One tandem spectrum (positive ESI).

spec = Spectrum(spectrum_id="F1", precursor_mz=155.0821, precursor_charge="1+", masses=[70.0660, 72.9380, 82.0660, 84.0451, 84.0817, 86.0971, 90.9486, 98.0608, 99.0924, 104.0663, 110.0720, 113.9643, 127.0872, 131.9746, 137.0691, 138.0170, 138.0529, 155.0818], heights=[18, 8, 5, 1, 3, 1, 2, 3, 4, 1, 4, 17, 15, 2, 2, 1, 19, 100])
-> Composition C7H11N2O2+; not identified further. Retention time: 0.6 min.

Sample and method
Source: Bifidobacterium longum
Mass spectrometer: Q Exactive
Extract: methanol-water 1:1
Time: 0 h
Method: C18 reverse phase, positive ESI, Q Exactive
Strain: ATCC 15697
Treatment: chemical mixture added
Title: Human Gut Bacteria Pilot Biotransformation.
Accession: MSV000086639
